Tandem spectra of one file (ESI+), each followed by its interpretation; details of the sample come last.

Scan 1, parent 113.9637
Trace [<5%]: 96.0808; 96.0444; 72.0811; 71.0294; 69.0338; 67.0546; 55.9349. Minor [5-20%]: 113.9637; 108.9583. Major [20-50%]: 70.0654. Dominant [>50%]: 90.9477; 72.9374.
Reads as iron adduct ion (FeC2H4NO+). (p = 0.97). It comes off at 1.1 min.

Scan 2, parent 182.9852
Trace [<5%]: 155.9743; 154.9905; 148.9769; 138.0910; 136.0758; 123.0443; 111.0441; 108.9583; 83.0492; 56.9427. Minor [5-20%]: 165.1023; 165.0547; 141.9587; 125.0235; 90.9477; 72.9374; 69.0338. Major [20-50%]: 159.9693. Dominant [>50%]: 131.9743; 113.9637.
Reads as inorganic or metal-containing ion. (p = 0.80). It comes off at 1.1 min.

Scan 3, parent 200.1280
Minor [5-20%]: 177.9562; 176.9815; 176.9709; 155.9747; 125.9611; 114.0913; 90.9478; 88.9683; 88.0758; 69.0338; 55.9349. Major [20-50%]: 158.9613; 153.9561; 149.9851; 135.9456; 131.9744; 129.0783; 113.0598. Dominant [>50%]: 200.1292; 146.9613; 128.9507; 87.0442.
Best ion formula, uncertain: C10H18NO3+. Much of the strong signal is not assigned to this ion. It comes off at 1.1 min.

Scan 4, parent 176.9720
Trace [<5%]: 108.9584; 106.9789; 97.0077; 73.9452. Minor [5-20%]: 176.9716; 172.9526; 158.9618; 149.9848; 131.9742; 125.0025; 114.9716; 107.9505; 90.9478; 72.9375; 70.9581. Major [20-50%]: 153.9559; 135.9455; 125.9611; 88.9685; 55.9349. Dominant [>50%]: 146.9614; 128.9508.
Reads as inorganic or metal-containing ion. (p = 0.80). It comes off at 1.1 min.

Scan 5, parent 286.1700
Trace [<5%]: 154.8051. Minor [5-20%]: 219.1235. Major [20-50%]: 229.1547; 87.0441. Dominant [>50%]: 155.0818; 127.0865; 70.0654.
Low-mass fragments fit 127.0865 C6H11N2O+, 70.0654 C4H8N+. Often a marker: 70.0654 (proline immonium); isomers are possible. It comes off at 1.1 min.

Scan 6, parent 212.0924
Minor [5-20%]: 212.0929 [C10H14NO4+ precursor]; 181.0689; 179.0575; 170.1541; 167.0700 [C9H11O3+ (CH3NO lost)]; 151.0616; 125.0595 [C7H9O2+ (C3H5NO2 lost)]; 97.1327; 93.0697 [C7H9+]; 88.0759 [C4H10NO+]; 72.0810 [C4H10N+]; 71.0496 [C4H7O+]; 56.9652. Major [20-50%]: 194.0810 [C10H12NO3+ (H2O lost)]; 105.0333 [C7H5O+]; 70.0655 [C4H8N+]. Dominant [>50%]: 180.0643; 149.0598 [C9H9O2+ (CH5NO2 lost)]; 124.0392 [C6H6NO2+ (C4H8O2 lost)].
Best ion formula, uncertain: C10H14NO4+. A better scan would help confirm this. (p = 0.84). It comes off at 1.1 min.

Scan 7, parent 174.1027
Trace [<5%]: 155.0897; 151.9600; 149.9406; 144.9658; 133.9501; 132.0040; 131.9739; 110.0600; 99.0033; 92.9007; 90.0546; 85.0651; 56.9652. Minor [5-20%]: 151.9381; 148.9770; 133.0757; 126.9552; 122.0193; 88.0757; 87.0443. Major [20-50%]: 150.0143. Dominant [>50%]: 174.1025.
The ion is C10H12N3+. A better scan would help confirm this. It comes off at 1.2 min.

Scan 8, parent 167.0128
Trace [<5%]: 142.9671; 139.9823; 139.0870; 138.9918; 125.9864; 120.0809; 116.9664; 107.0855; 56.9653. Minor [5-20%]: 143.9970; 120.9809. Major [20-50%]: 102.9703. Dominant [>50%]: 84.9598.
Reads as inorganic or metal-containing ion. (p = 0.80). It comes off at 1.2 min.

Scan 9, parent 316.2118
Trace [<5%]: 266.1243; 260.1503; 257.1082; 217.1259; 190.0643; 175.0969; 161.2082; 149.1604; 123.1169; 113.0177; 102.0914; 99.0444; 81.0700; 70.0654; 57.0703. Minor [5-20%]: 115.0389 [C5H7O3+]; 87.0442 [C4H7O2+]; 85.0649 [C5H9O+]. Major [20-50%]: 176.0918 [C7H14NO4+]; 159.0654 [C7H11O4+]. Dominant [>50%]: 316.2117 [C16H30NO5+ precursor]; 216.1234 [C10H18NO4+].
Tentatively COC(=O)CCC(=O)OCCN1C(C)(C)CC(O)CC1(C)C (C16H29NO5, [M+H]+). (p = 0.64). It comes off at 1.2 min.
Candidates for C16H29NO5 [M+H]+, with the chance of each: 0.64 COC(=O)CCC(=O)OCCN1C(C)(C)CC(O)CC1(C)C | 0.06 C=C(CC(=O)OC)OOCCN1C(C)(C)CC(O)CC1(C)C | 0.03 COC(=O)CCC(=O)OCCN1C(C)(C)CCC(O)C1(C)C | 0.27 not listed

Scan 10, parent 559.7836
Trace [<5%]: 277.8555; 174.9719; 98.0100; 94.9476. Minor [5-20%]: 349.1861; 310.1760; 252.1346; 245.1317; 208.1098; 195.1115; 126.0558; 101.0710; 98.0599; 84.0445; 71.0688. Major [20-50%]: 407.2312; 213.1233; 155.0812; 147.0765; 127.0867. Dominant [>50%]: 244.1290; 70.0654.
Low-mass fragments fit 155.0812 C7H11N2O2+, 147.0765 C5H11N2O3+, 127.0867 C6H11N2O+, 101.0710 C4H9N2O+, 98.0599 C5H8NO+, 84.0445 C4H6NO+, 70.0654 C4H8N+. Often a marker: 70.0654 (proline immonium); isomers are possible. It comes off at 1.2 min.

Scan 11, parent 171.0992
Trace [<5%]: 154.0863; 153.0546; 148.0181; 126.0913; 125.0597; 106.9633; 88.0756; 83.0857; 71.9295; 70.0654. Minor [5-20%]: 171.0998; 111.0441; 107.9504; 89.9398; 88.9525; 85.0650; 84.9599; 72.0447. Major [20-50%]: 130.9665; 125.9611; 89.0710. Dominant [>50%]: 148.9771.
Best ion formula, uncertain: C7H16NaO3+. Another ion of the same compound would help confirm this. Much of the strong signal is not assigned to this ion. It comes off at 1.2 min.

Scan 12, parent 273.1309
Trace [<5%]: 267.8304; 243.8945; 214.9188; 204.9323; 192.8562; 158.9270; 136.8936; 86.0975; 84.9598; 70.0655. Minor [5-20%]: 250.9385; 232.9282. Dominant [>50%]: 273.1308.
Reads as inorganic or metal-containing ion. (p = 0.80). It comes off at 1.2 min.

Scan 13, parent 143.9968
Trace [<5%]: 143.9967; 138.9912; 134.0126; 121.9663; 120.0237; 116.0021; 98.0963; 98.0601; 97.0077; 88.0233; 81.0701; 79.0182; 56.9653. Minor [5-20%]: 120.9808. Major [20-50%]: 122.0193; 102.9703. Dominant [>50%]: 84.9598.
Reads as inorganic or metal-containing ion. (p = 0.80). It comes off at 1.2 min.

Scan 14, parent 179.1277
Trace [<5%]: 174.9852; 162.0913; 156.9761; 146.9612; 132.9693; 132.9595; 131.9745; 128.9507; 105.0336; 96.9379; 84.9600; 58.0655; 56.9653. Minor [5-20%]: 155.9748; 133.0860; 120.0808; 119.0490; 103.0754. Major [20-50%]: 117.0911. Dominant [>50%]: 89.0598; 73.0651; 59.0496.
Candidate ion formulas, none certain: C8H19O4+ (57% of fragment height). The first would be C8H18O4 as [M+H]+. Under C8H19O4+: main product ions: 133.0860 C6H13O3+, 117.0911 C6H13O2+, 103.0754 C5H11O2+, 89.0598 C4H9O2+, 73.0651 C4H9O+, 59.0496 C3H7O+. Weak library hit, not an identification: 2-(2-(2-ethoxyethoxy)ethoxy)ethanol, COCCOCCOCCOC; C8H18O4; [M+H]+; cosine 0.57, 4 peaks. It comes off at 1.2 min.

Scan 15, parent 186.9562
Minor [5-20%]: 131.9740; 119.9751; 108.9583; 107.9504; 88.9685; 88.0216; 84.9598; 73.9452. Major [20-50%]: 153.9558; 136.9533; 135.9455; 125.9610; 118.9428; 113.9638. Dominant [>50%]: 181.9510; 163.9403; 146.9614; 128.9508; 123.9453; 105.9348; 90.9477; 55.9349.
Reads as inorganic or metal-containing ion. (p = 0.80). It comes off at 1.3 min.

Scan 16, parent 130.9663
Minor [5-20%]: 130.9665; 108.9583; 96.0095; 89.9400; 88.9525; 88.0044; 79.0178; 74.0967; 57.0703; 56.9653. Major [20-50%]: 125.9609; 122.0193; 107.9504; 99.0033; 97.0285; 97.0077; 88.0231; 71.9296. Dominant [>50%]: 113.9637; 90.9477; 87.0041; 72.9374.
Reads as iron adduct ion (FeC2H5NO2+). (p = 0.97). It comes off at 1.3 min.

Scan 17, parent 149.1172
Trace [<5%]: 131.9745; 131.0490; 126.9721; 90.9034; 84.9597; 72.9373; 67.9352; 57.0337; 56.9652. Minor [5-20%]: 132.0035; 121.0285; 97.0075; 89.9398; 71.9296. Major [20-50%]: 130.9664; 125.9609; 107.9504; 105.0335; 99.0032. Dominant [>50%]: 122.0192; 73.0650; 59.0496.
Likely formula C7H16O3 ([M+H]+, ion C7H17O3+). It comes off at 1.3 min.

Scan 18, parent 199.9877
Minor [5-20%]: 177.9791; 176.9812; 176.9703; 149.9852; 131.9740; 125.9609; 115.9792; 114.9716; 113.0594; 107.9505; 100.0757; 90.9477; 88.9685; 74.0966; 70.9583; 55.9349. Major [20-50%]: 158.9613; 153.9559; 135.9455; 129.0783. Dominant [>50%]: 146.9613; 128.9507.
Reads as inorganic or metal-containing ion. (p = 0.80). It comes off at 1.3 min.

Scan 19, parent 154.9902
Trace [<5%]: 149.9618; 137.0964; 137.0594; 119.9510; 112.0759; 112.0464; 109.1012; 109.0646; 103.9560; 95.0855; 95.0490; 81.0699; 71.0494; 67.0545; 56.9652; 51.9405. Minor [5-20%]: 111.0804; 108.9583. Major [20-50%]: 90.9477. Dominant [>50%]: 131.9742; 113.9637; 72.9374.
Reads as inorganic or metal-containing ion. (p = 0.80). It comes off at 1.3 min.

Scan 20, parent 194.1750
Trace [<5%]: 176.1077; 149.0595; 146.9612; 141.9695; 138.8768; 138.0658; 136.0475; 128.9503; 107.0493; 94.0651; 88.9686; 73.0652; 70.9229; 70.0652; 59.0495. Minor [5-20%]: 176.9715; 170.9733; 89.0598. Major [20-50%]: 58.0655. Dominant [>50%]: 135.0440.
Best ion formula, uncertain: C9H24NO3+. This spectrum alone may not be enough to confirm it. It comes off at 1.3 min.

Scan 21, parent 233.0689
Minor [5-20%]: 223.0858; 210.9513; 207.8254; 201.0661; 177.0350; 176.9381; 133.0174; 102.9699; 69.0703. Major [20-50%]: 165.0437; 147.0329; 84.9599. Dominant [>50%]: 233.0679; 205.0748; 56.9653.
Reads as calcium adduct ion (CaC8H17O5+). (p = 0.78). It comes off at 1.4 min.

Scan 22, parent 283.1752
Trace [<5%]: 70.0657. Minor [5-20%]: 256.8810; 177.1123 [C8H17O4+]; 165.9000; 93.9067. Major [20-50%]: 133.0857 [C6H13O3+]. Dominant [>50%]: 89.0596 [C4H9O2+].
Likely Hexaethylene glycol, OCCOCCOCCOCCOCCOCCO or a close isomer (C12H26O7, [M+H]+). Likely class: Organooxygen compounds. (p = 0.80). It comes off at 1.4 min.
Candidates for C12H26O7 [M+H]+, with the chance of each: 0.45 Hexaethylene glycol, OCCOCCOCCOCCOCCOCCO | 0.55 not listed

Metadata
Organism: Homo sapiens
MS platform: Q Exactive
Study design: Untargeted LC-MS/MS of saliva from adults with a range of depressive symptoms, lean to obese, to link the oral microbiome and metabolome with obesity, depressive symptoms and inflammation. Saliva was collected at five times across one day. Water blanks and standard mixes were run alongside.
Extract: 80% methanol
Time: 10:00 h
Material: saliva
Title: SEED - Saliva Dataset
Repository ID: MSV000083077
